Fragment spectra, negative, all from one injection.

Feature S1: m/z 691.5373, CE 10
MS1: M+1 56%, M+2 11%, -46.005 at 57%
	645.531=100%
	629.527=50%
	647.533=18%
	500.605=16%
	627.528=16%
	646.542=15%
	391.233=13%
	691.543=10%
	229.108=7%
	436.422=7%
Reads as inorganic or metal-containing ion. This scan alone may not settle the call. Retention time: 12.5 min.

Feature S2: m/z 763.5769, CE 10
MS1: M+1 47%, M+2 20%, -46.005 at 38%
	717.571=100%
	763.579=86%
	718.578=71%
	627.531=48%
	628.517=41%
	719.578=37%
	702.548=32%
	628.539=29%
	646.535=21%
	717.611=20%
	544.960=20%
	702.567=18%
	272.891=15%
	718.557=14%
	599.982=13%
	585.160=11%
Ion formula probably C42H84O9P-. This scan alone may not settle the call. Retention time: 12.5 min.

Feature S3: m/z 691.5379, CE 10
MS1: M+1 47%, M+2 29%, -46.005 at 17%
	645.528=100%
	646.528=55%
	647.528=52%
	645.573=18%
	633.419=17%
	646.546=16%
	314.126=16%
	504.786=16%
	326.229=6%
Reads as inorganic or metal-containing ion. Retention time: 12.4 min.

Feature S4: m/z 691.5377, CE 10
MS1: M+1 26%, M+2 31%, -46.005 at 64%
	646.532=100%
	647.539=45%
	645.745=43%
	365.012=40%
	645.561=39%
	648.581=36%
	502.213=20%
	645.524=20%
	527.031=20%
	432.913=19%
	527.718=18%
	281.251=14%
Reads as inorganic or metal-containing ion. This scan alone may not settle the call. Retention time: 12.5 min.

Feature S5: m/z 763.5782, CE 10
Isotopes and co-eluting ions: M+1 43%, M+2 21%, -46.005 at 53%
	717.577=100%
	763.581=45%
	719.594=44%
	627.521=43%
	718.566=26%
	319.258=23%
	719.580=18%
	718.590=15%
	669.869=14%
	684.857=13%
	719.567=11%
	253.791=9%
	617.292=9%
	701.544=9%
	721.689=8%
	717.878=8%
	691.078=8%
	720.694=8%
Ion formula probably C42H84O9P-. Retention time: 12.5 min.

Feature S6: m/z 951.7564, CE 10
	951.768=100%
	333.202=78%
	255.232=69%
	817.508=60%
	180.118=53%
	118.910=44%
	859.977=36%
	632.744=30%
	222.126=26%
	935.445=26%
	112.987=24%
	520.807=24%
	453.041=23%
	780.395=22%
Ion formula probably C60H103O8-. The spectrum may be mixed. Retention time: 12.5 min.

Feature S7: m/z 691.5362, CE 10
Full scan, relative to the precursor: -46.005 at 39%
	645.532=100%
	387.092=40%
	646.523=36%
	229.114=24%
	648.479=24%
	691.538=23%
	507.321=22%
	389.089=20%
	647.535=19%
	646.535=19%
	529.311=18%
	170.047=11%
Reads as inorganic or metal-containing ion. This scan alone may not settle the call. Retention time: 12.3 min.

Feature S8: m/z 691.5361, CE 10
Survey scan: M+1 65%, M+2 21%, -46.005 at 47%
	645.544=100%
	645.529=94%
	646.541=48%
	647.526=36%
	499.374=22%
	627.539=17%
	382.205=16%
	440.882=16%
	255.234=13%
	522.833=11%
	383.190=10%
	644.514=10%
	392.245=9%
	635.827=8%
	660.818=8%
Reads as inorganic or metal-containing ion. This scan alone may not settle the call. Retention time: 12.4 min.

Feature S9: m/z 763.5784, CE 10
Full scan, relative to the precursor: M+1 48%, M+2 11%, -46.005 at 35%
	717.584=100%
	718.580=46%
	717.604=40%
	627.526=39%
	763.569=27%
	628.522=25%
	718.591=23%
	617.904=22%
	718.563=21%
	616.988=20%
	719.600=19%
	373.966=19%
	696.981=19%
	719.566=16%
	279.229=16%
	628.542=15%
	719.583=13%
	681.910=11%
Ion formula probably C42H84O9P-. This scan alone may not settle the call. Retention time: 12.5 min.

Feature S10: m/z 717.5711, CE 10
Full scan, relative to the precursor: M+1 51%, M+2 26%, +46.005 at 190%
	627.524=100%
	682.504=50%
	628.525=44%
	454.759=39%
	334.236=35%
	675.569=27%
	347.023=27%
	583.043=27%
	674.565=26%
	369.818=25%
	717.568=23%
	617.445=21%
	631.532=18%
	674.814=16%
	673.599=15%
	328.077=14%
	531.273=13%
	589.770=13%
Ion formula probably C41H82O7P-. This ion alone may not settle the call. Retention time: 12.5 min.

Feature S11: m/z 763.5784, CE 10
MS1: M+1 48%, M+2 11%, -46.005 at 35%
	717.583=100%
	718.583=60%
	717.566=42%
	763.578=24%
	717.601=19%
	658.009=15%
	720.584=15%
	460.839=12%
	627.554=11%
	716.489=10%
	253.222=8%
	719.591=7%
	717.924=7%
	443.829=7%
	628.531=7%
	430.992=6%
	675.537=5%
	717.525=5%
Ion formula probably C42H84O9P-. This scan alone may not settle the call. Retention time: 12.5 min.

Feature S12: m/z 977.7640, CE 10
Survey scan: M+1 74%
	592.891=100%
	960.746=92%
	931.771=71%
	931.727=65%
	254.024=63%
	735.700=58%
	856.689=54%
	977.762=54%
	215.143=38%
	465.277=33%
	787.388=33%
Ion formula probably C57H106N2O8P-. Retention time: 12.5 min.

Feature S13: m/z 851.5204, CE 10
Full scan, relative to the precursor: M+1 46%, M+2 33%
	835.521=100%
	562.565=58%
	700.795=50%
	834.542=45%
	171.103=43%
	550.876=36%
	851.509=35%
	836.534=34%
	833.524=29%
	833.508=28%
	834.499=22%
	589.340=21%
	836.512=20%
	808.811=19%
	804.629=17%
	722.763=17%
Neutral losses: NH3 to 834.499. Retention time: 12.4 min.

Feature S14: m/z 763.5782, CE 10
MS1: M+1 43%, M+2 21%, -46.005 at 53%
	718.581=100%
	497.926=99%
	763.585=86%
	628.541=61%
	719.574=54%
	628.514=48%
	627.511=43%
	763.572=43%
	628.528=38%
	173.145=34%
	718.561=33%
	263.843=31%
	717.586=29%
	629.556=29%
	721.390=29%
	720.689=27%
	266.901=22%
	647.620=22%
Ion formula probably C42H84O9P-. This scan alone may not settle the call. Retention time: 12.5 min.

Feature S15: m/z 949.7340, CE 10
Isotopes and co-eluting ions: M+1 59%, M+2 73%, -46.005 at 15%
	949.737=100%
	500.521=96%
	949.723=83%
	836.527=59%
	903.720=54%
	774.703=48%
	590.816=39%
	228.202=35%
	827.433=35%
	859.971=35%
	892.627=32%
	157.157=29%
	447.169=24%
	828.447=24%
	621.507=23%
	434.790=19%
Ion formula probably C55H102N2O8P-. Retention time: 12.3 min.

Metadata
MS platform: Waters SYNAPT G2-S
